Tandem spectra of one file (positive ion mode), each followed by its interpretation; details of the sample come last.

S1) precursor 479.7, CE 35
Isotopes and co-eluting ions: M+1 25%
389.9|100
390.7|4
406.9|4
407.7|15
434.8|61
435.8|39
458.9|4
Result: Reads as inorganic or metal-containing ion. Confidence 0.65. It comes off at 6358 s.

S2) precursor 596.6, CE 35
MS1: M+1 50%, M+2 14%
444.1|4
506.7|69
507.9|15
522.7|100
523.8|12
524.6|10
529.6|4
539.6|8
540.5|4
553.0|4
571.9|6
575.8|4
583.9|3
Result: Reads as inorganic or metal-containing ion. Confidence 0.65. It comes off at 6361 s.

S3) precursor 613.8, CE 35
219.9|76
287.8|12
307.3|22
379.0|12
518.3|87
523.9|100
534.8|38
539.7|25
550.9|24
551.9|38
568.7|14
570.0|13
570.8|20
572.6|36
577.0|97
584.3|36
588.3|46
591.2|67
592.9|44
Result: Reads as inorganic or metal-containing ion. Confidence 0.65. It comes off at 6362 s.

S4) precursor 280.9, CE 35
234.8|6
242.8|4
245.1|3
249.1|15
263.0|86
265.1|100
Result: Reads as inorganic or metal-containing ion. A better scan would help confirm this. Confidence 0.78. It comes off at 6365 s.

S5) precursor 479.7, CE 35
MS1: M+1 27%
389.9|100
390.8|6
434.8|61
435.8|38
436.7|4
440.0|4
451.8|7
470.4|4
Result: Reads as inorganic or metal-containing ion. Confidence 0.65. It comes off at 6365 s.

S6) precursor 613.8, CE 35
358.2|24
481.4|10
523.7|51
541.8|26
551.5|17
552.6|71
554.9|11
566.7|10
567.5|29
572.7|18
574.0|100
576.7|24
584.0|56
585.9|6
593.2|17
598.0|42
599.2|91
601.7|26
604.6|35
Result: Reads as inorganic or metal-containing ion. Confidence 0.65. It comes off at 6365 s.

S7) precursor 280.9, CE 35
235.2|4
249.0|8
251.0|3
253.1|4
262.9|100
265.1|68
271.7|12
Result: Reads as inorganic or metal-containing ion. A better scan would help confirm this. Confidence 0.78. It comes off at 6367 s.

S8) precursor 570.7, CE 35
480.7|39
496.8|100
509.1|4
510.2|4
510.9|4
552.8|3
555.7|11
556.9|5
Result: Reads as inorganic or metal-containing ion. Confidence 0.65. It comes off at 6367 s.

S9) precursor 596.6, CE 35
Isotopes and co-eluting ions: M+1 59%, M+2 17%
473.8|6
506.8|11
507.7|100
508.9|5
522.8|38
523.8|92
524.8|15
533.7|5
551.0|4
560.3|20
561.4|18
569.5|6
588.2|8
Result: Reads as inorganic or metal-containing ion. Confidence 0.65. It comes off at 6371 s.

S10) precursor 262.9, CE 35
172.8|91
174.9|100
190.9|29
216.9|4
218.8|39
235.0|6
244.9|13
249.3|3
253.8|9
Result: Reads as inorganic or metal-containing ion. Confidence 0.65. It comes off at 6371 s.

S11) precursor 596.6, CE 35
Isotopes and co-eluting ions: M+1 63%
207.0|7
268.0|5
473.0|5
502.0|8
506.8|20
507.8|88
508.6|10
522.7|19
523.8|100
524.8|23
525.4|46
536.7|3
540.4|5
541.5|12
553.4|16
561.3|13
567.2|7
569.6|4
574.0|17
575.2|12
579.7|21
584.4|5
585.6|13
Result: Reads as inorganic or metal-containing ion. Confidence 0.65. It comes off at 6375 s.

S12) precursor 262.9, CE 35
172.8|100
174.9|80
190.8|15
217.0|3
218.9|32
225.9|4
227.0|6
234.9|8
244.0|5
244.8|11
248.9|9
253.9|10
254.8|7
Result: Reads as inorganic or metal-containing ion. Confidence 0.65. It comes off at 6375 s.

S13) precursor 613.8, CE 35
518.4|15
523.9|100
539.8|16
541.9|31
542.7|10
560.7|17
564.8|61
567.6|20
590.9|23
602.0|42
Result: Reads as inorganic or metal-containing ion. Confidence 0.65. It comes off at 6377 s.

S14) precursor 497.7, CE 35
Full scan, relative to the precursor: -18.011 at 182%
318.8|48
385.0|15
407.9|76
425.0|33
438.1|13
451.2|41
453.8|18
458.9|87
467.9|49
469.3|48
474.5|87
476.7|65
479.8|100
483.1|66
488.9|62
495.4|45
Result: Reads as inorganic or metal-containing ion. Confidence 0.65. It comes off at 6378 s.

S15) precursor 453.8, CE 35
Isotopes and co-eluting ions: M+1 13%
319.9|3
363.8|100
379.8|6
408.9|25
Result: Reads as inorganic or metal-containing ion. Confidence 0.65. It comes off at 6383 s.

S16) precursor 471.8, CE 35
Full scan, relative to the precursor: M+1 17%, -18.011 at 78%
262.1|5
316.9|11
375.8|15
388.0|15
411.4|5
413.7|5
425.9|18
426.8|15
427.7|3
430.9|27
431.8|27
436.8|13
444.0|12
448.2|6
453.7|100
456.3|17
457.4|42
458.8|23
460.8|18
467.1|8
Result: Reads as inorganic or metal-containing ion. Confidence 0.65. It comes off at 6387 s.

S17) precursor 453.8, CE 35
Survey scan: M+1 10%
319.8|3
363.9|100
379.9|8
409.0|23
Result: Reads as inorganic or metal-containing ion. Confidence 0.65. It comes off at 6387 s.

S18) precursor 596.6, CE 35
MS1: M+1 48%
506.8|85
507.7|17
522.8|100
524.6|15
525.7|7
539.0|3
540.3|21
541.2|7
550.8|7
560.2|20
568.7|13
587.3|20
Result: Reads as inorganic or metal-containing ion. Confidence 0.65. It comes off at 6391 s.

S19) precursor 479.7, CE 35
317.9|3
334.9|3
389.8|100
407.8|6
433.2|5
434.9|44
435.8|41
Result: Reads as inorganic or metal-containing ion. Confidence 0.65. It comes off at 6391 s.

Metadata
Listed for the study as a whole: food metagenome, blank sample
MS platform: LTQ-FT (Thermo Fisher Scientific)
This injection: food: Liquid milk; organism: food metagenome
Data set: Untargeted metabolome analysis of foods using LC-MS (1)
